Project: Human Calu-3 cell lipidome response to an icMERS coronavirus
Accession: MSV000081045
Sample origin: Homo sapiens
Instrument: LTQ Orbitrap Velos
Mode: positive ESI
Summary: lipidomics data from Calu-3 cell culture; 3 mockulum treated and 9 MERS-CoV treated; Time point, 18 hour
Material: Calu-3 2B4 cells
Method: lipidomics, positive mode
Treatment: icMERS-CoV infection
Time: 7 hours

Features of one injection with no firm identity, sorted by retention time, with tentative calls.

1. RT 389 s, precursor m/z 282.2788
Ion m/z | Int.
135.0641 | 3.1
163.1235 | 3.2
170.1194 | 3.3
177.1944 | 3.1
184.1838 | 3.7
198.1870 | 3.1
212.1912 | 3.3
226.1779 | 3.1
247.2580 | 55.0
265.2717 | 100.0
The ion is C18H36NO+. A better scan would help confirm this. Some main peaks are unassigned, so the spectrum may be mixed.

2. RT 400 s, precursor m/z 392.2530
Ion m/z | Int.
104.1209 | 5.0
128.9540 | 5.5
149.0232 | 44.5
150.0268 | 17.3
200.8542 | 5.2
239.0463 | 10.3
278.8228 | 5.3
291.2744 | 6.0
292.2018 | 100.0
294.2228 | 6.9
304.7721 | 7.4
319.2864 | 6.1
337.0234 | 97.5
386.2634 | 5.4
Likely formula C21H33N3O4 ([M+H]+, ion C21H34N3O4+). A better scan would help confirm this. Estimated probability 0.78.
Assigned peaks: m/z 149.0232 C8H5O3+; m/z 292.2018 C16H26N3O2+

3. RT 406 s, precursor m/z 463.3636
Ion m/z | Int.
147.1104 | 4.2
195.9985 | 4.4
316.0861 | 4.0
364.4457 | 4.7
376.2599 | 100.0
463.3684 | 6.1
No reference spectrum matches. Candidate ion formulas, none certain: C26H47N4O3+ 0.13.

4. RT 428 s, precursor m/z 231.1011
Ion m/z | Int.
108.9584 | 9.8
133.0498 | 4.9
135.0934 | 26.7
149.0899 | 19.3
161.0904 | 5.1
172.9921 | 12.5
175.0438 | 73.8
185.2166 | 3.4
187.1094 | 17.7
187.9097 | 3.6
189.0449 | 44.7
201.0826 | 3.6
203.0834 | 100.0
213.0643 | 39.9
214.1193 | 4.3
The ion is C14H15O3+. A better scan would help confirm this. Some main peaks are unassigned, so the spectrum may be mixed.

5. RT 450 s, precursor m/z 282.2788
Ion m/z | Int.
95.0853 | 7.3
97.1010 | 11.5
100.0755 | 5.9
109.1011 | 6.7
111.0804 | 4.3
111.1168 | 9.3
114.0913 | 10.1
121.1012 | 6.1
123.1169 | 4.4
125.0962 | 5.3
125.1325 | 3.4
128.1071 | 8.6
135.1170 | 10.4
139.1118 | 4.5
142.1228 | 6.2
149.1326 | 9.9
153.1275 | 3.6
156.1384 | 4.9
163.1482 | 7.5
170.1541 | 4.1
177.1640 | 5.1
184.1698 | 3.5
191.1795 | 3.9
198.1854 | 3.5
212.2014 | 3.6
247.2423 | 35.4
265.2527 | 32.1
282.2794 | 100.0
A weak lead: FA 18:1 amide, C18H35NO, [M+H]+. Estimated probability 0.61.
Assigned peaks: m/z 95.0853 C7H11+; m/z 97.1010 C7H13+; m/z 100.0755 C5H10NO+; m/z 109.1011 C8H13+; m/z 111.0804 C7H11O+; m/z 111.1168 C8H15+; m/z 114.0913 C6H12NO+; m/z 121.1012 C9H13+; m/z 123.1169 C9H15+; m/z 125.0962 C8H13O+; m/z 125.1325 C9H17+; m/z 128.1071 C7H14NO+; m/z 135.1170 C10H15+; m/z 139.1118 C9H15O+; m/z 142.1228 C8H16NO+; m/z 149.1326 C11H17+; m/z 153.1275 C10H17O+; m/z 156.1384 C9H18NO+; m/z 170.1541 C10H20NO+; m/z 184.1698 C11H22NO+ (loss of C7H14); m/z 198.1854 C12H24NO+ (loss of C6H12); m/z 212.2014 C13H26NO+ (loss of C5H10); m/z 247.2423 C18H31+ (loss of H2O + NH3); m/z 265.2527 C18H33O+ (loss of NH3); m/z 282.2794 precursor

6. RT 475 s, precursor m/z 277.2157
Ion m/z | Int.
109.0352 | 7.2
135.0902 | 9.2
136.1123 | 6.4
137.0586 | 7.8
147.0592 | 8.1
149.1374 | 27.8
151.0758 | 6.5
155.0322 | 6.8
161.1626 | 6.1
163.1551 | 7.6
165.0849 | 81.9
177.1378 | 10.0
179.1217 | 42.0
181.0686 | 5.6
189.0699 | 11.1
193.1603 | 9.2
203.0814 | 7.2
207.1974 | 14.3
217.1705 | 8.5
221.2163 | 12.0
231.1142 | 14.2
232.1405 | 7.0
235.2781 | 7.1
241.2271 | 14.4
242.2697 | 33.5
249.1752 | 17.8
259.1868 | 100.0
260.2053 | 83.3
The ion is C18H29O2+. A better scan would help confirm this. Some main peaks are unassigned, so the spectrum may be mixed.

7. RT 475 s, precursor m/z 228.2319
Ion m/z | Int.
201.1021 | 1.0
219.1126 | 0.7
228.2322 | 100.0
Tentative composition C14H30NO+. A better scan would help confirm this.

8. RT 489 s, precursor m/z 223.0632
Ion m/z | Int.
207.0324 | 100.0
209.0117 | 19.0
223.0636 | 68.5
Reads as siloxane background ion. Estimated probability 0.95.

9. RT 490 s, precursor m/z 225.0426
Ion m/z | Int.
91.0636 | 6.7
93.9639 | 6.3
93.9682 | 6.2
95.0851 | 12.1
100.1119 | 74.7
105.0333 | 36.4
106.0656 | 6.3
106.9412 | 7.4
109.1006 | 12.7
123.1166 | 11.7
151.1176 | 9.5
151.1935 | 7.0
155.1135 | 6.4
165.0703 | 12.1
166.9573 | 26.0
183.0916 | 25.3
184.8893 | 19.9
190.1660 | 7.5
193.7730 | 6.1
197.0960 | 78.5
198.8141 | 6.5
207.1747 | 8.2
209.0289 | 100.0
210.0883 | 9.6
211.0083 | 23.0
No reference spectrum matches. No formula scored well. Fragments with one fitting formula: 106.0656 C7H8N+.

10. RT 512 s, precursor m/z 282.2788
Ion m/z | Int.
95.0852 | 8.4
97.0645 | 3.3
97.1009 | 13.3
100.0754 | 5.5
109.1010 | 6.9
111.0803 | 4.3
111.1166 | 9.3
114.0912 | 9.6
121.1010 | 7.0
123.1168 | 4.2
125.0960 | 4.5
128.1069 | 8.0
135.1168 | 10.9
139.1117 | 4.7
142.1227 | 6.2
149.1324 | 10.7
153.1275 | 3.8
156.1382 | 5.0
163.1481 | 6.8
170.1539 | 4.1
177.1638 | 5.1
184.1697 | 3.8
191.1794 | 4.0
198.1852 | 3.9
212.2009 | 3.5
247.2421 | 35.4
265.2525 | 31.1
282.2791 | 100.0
A weak lead: FA 18:1 amide, C18H35NO, [M+H]+. Estimated probability 0.61.
Assigned peaks: m/z 95.0852 C7H11+; m/z 97.0645 C6H9O+; m/z 97.1009 C7H13+; m/z 100.0754 C5H10NO+; m/z 109.1010 C8H13+; m/z 111.0803 C7H11O+; m/z 111.1166 C8H15+; m/z 114.0912 C6H12NO+; m/z 121.1010 C9H13+; m/z 123.1168 C9H15+; m/z 125.0960 C8H13O+; m/z 128.1069 C7H14NO+; m/z 135.1168 C10H15+; m/z 139.1117 C9H15O+; m/z 142.1227 C8H16NO+; m/z 149.1324 C11H17+; m/z 153.1275 C10H17O+; m/z 156.1382 C9H18NO+; m/z 170.1539 C10H20NO+; m/z 184.1697 C11H22NO+ (loss of C7H14); m/z 198.1852 C12H24NO+ (loss of C6H12); m/z 212.2009 C13H26NO+ (loss of C5H10); m/z 247.2421 C18H31+ (loss of H2O + NH3); m/z 265.2525 C18H33O+ (loss of NH3); m/z 282.2791 precursor

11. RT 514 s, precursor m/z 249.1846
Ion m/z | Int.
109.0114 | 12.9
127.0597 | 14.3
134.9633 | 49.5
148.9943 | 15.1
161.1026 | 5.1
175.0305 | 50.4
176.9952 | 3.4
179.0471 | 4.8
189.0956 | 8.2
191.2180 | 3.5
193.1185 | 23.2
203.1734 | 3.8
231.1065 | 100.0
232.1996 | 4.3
The ion is C16H25O2+. A better scan would help confirm this. Some main peaks are unassigned, so the spectrum may be mixed.

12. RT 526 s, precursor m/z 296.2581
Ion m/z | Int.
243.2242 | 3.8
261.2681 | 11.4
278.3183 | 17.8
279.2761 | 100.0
Tentative composition C18H34NO2+. This ion alone may not settle the call. Some main peaks are unassigned, so the spectrum may be mixed.

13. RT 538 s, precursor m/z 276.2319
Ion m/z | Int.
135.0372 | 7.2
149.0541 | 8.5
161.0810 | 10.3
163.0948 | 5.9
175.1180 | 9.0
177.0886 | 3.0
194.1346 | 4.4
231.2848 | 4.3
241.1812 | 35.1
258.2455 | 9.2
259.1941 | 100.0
The ion is C18H30NO+. A better scan would help confirm this.

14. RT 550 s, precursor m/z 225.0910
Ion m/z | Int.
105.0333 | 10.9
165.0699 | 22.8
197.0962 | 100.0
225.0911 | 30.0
Tentatively methyl 2-hydroxy-2,2-diphenylacetate, COC(=O)C(O)(c1ccccc1)c1ccccc1 (C15H14O3, [M+H-H2O]+). Estimated probability 0.69.
Assigned peaks: m/z 105.0333 C7H5O+; m/z 165.0699 C13H9+ (loss of C2H4O2); m/z 197.0962 C14H13O+ (loss of CO); m/z 225.0911 precursor
Ranked candidates for C15H14O3 [M+H-H2O]+: methyl 2-hydroxy-2,2-diphenylacetate, COC(=O)C(O)(c1ccccc1)c1ccccc1 0.69; something else 0.31

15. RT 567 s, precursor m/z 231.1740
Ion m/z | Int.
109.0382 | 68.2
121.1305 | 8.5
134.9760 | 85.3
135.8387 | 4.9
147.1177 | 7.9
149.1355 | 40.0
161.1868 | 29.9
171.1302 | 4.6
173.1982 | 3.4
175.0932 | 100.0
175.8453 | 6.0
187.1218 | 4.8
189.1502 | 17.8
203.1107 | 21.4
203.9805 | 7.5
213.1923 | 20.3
The ion is C16H23O+. A better scan would help confirm this. Some main peaks are unassigned, so the spectrum may be mixed.

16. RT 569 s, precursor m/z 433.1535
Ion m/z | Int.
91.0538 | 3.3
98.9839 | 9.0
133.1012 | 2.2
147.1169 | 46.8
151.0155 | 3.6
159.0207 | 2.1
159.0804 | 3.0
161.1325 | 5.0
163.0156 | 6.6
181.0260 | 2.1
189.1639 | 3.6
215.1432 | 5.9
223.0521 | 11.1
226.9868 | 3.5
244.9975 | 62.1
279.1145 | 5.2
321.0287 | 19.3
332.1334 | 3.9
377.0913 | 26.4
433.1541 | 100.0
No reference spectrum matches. Candidate ion formulas, none certain: C24H27NaO4P+ 0.13. Precursor loses C4H8 to 377.0913. Fragments with one fitting formula: 161.1325 C12H17+, 147.1169 C11H15+, 91.0538 C7H7+.

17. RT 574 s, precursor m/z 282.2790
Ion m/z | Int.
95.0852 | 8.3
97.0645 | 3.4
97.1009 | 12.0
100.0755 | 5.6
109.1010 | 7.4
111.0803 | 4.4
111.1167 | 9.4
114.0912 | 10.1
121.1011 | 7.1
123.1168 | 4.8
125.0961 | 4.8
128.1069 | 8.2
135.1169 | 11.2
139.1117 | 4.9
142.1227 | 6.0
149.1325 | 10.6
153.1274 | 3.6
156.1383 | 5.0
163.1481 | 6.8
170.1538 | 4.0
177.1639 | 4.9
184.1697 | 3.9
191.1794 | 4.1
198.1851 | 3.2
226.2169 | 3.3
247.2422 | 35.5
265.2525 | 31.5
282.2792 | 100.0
A weak lead: FA 18:1 amide, C18H35NO, [M+H]+. Estimated probability 0.61.
Assigned peaks: m/z 95.0852 C7H11+; m/z 97.0645 C6H9O+; m/z 97.1009 C7H13+; m/z 100.0755 C5H10NO+; m/z 109.1010 C8H13+; m/z 111.0803 C7H11O+; m/z 111.1167 C8H15+; m/z 114.0912 C6H12NO+; m/z 121.1011 C9H13+; m/z 123.1168 C9H15+; m/z 125.0961 C8H13O+; m/z 128.1069 C7H14NO+; m/z 135.1169 C10H15+; m/z 139.1117 C9H15O+; m/z 142.1227 C8H16NO+; m/z 149.1325 C11H17+; m/z 153.1274 C10H17O+; m/z 156.1383 C9H18NO+; m/z 170.1538 C10H20NO+; m/z 184.1697 C11H22NO+ (loss of C7H14); m/z 198.1851 C12H24NO+ (loss of C6H12); m/z 226.2169 C14H28NO+ (loss of C4H8); m/z 247.2422 C18H31+ (loss of H2O + NH3); m/z 265.2525 C18H33O+ (loss of NH3); m/z 282.2792 precursor

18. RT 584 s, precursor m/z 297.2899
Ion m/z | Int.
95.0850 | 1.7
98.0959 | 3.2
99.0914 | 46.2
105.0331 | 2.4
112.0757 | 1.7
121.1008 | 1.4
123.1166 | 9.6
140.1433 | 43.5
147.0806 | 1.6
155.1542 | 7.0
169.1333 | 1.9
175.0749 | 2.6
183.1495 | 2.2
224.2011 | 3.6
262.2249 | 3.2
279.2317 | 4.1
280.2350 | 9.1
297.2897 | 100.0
Likely formula C18H36N2O ([M+H]+, ion C18H37N2O+). Estimated probability 0.85.
Assigned peaks: m/z 98.0959 C6H12N+; m/z 99.0914 C5H11N2+; m/z 123.1166 C9H15+; m/z 140.1433 C9H18N+; m/z 155.1542 C9H19N2+; m/z 169.1333 C9H17N2O+; m/z 183.1495 C10H19N2O+; m/z 224.2011 C14H26NO+ (loss of C4H11N); m/z 297.2897 precursor
Ranked candidates for C18H36N2O [M+H]+: N-(2,2,6,6-tetramethylpiperidin-4-yl)nonanamide, CCCCCCCCC(=O)NC1CC(C)(C)NC(C)(C)C1 0.16; CC1(C)CC(OC2CC(C)(C)NC(C)(C)C2)CC(C)(C)N1 0.14; CC1(C)CCCC(C)(C)N1N1C(C)(C)CC(O)CC1(C)C 0.10; something else 0.60

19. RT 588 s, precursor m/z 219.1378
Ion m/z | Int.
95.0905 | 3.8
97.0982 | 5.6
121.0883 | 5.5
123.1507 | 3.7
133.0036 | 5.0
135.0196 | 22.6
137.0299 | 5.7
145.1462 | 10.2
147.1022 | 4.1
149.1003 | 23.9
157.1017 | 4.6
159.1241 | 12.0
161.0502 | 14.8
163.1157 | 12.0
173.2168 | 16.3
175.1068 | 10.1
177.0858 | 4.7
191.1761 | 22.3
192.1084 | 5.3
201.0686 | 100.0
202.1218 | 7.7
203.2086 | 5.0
The ion is C14H19O2+. A better scan would help confirm this. Some main peaks are unassigned, so the spectrum may be mixed.
